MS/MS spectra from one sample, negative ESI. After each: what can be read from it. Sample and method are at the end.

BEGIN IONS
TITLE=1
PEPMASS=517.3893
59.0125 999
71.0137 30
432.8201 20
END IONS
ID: Best ion formula, uncertain: C32H53O5-. Collision energy 27.5.

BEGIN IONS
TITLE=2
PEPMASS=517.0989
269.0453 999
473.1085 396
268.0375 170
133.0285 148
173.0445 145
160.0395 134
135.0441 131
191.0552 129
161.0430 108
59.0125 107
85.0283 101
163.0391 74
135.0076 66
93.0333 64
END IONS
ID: Mass differences fit CO2 to 473.1085. No formula scored well. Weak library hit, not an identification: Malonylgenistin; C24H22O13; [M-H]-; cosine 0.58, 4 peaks. Collision energy 27.5.

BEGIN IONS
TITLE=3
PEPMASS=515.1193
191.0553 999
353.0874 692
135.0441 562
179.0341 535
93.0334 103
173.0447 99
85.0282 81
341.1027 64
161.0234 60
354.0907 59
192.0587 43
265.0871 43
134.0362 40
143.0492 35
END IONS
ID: [M-H]- of C25H24O12; best candidate, uncertain: 3,4-di-O-caffeoylquinic acid, O=C(C=Cc1ccc(O)c(O)c1)OC1CC(O)(C(=O)O)CC(O)C1OC(=O)C=Cc1ccc(O)c(O)c1. This spectrum alone may not be enough to confirm it. Confidence 0.53. Collision energy 27.5.
Chance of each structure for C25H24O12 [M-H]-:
0.53 3,4-di-O-caffeoylquinic acid, O=C(C=Cc1ccc(O)c(O)c1)OC1CC(O)(C(=O)O)CC(O)C1OC(=O)C=Cc1ccc(O)c(O)c1
0.04 Isochlorogenic acid A, O=C(C=Cc1ccc(O)c(O)c1)OC1CC(O)(C(=O)O)CC(OC(=O)C=Cc2ccc(O)c(O)c2)C1O
0.43 none of these
Peak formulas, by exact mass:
353.0874 = C16H17O9-
341.1027 = C19H17O6-
265.0871 = C17H13O3-
191.0553 = C7H11O6-

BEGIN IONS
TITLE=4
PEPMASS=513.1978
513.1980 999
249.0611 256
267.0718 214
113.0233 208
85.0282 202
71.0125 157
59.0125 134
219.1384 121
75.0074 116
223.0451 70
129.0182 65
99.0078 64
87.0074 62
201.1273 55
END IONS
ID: No formula scored well. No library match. Collision energy 27.5.

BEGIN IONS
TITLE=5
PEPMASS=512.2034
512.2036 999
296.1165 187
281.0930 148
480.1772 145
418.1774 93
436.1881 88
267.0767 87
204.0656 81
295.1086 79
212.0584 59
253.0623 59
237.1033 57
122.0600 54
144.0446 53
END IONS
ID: Mass differences fit CH4O to 480.1772. No formula scored well. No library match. Collision energy 27.5.

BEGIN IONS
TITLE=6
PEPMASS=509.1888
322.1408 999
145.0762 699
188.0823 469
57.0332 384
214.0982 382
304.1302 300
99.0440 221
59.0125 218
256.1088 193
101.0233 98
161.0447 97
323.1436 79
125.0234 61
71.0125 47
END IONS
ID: Ion C22H29N4O10-, likely [M-H]- of C22H30N4O10; structure open. Confidence 0.78. Collision energy 27.5.
Peak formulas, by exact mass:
322.1408 = C15H20N3O5-
304.1302 = C15H18N3O4-
256.1088 = C14H14N3O2-
214.0982 = C12H12N3O-
188.0823 = C10H10N3O-

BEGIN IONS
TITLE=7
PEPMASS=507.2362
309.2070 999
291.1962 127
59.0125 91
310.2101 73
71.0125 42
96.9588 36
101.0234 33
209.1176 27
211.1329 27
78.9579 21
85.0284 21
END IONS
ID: No formula scored well. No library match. Collision energy 27.5.

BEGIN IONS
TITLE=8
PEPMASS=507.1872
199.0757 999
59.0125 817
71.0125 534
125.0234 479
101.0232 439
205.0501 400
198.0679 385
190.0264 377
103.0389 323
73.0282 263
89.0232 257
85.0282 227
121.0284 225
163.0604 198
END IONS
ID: No formula scored well. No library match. Collision energy 27.5.

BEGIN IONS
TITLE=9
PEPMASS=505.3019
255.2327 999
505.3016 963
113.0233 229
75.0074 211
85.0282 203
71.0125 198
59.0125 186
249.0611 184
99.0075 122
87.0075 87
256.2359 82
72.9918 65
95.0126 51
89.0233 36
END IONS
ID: Best ion formula, uncertain: C25H45O10-. This spectrum alone may not be enough to confirm it. Confidence 0.71. Collision energy 27.5.
Peak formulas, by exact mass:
505.3016 = C25H45O10- precursor
255.2327 = C16H31O2-
249.0611 = C9H13O8-

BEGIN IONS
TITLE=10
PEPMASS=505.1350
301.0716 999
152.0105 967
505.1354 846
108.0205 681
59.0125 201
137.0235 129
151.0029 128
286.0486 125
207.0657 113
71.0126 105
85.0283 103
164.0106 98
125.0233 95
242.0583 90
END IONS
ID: Ion C24H25O12-, likely [M-H]- of C24H26O12; structure open. Collision energy 27.5.

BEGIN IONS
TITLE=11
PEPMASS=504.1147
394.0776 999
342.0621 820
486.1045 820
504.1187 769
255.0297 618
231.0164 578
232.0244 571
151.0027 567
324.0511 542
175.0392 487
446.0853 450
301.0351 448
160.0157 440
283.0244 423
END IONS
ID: Mass differences fit H2O to 486.1045, C6H10O5 to 342.0621, C6H12O6 to 324.0511, C8H13NO5 to 301.0351. No formula scored well. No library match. Collision energy 27.5.

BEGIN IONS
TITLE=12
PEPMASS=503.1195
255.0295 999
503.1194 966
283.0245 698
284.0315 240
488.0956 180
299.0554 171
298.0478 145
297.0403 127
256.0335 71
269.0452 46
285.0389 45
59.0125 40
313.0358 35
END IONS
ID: [M-H]- of C24H24O12; a weak lead is Rhamnocitrin 3-(6''-acetylglucoside), COc1cc(O)c2c(=O)c(OC3OC(COC(C)=O)C(O)C(O)C3O)c(-c3ccc(O)cc3)oc2c1 or something close to it. Class: Flavonoids. Confidence 0.52. Collision energy 27.5.
Chance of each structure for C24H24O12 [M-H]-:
0.05 Rhamnocitrin 3-(6''-acetylglucoside), COc1cc(O)c2c(=O)c(OC3OC(COC(C)=O)C(O)C(O)C3O)c(-c3ccc(O)cc3)oc2c1
0.05 COc1ccc(-c2oc3cc(O)cc(O)c3c(=O)c2OC2OC(COC(C)=O)C(O)C(O)C2O)cc1 (in silico)
0.04 COc1ccc(-c2oc3cc(OC4OC(COC(C)=O)C(O)C(O)C4O)cc(O)c3c(=O)c2O)cc1
0.86 none of these
Peak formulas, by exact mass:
503.1194 = C24H23O12- precursor
488.0956 = C23H20O12-•
298.0478 = C16H10O6-•
297.0403 = C16H9O6-
269.0452 = C15H9O5-

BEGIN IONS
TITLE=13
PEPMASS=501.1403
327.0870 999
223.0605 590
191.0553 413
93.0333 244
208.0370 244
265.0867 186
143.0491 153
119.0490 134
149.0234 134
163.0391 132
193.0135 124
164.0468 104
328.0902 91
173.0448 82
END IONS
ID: Best ion formula, uncertain: C25H25O11-. Confidence 0.82. Collision energy 27.5.
Peak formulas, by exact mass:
327.0870 = C18H15O6-
265.0867 = C17H13O3-
223.0605 = C11H11O5-
208.0370 = C10H8O5-•
193.0135 = C9H5O5-
191.0553 = C7H11O6-
173.0448 = C7H9O5-

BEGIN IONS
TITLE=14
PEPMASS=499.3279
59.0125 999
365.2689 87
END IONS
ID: Best ion formula, uncertain: C27H47O8-. Collision energy 27.5.

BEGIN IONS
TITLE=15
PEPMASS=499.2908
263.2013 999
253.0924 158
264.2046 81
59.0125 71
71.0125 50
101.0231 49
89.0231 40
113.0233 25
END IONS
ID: Ion C26H43O9-, likely [M-H]- of C26H44O9; structure open. Confidence 0.79. Collision energy 27.5.
Peak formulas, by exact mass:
263.2013 = C17H27O2-
253.0924 = C9H17O8-

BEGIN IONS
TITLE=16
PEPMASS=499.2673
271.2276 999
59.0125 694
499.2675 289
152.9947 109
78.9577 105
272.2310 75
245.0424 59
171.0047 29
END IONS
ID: No formula scored well. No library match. Collision energy 27.5.

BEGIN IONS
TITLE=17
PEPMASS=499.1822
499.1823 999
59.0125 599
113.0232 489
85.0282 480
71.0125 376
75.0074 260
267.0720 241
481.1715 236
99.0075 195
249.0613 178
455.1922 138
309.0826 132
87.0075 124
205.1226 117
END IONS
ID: Mass differences fit H2O to 481.1715, CO2 to 455.1922. No formula scored well. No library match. Collision energy 27.5.

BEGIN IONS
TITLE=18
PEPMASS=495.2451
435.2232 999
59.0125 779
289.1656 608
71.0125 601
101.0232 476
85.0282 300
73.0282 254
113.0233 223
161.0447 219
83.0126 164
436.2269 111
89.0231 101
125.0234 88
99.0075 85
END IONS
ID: Best ion formula, uncertain: C22H39O12-. This spectrum alone may not be enough to confirm it. Collision energy 27.5.

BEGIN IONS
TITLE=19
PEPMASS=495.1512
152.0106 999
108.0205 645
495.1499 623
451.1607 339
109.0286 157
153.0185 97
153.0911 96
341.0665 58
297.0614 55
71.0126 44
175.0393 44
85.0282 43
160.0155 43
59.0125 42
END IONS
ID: Mass differences fit CO2 to 451.1607. Fragments with one fitting formula: 108.0205 C4H2N3O-. No formula scored well. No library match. Collision energy 27.5.

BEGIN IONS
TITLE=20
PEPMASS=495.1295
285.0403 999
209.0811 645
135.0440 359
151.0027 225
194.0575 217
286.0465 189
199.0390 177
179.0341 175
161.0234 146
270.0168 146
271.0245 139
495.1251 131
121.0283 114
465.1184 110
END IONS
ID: Mass differences fit CH2O to 465.1184. No formula scored well. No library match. Collision energy 27.5.

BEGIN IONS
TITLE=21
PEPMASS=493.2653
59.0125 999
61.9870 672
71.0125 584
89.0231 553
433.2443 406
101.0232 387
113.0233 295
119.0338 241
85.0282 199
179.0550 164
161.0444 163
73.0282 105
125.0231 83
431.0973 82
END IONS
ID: Best ion formula, uncertain: C23H41O11-. This spectrum alone may not be enough to confirm it. Collision energy 27.5.

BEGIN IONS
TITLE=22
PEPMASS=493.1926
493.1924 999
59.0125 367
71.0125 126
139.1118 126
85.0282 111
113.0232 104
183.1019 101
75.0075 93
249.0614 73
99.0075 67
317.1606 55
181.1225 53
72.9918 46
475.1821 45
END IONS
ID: Mass differences fit H2O to 475.1821, C6H8O6 to 317.1606. No formula scored well. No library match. Collision energy 27.5.

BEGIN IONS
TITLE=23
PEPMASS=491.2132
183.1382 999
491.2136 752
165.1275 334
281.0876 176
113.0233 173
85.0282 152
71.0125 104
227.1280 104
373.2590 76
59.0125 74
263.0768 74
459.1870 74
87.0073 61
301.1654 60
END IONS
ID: Best ion formula, uncertain: C22H35O12-. This spectrum alone may not be enough to confirm it. Collision energy 27.5.

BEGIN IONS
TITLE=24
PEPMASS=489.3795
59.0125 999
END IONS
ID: Best ion formula, uncertain: C27H53O7-. Collision energy 27.5.

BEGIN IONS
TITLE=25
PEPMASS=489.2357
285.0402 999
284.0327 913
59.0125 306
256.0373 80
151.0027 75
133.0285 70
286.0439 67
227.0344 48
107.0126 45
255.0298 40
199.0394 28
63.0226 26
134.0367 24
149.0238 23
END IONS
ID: Tentative formulas, best first: C24H33N4O7- (score 0.10, explains 78%). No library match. Collision energy 27.5.

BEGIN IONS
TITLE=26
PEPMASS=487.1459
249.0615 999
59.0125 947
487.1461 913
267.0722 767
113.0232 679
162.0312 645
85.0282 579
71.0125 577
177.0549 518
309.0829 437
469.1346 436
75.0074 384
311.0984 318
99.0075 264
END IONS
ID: No formula scored well. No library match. Collision energy 27.5.

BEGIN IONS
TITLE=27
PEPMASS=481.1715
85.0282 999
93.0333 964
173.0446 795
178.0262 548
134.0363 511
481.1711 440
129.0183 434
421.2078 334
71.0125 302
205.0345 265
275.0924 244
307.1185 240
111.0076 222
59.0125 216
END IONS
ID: Best ion formula, uncertain: C23H29O11-. This spectrum alone may not be enough to confirm it. Collision energy 27.5.

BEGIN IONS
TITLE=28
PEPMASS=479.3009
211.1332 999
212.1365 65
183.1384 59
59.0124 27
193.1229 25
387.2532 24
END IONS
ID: Ion C27H43O7-, likely [M-H]- of C27H44O7; structure open. Confidence 0.78. Collision energy 27.5.
Peak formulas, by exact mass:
211.1332 = C12H19O3-
183.1384 = C11H19O2-

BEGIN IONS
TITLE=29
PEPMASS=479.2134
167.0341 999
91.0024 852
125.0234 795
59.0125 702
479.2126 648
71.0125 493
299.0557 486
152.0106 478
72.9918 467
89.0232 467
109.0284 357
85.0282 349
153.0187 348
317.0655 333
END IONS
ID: The ion is C21H35O12-. Collision energy 27.5.

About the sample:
Study organism: Wisteria sinensis
MS platform: Q Exactive
Study: Reference metabolome of Wisteria sinensis, several tissues, redundant spectra removed
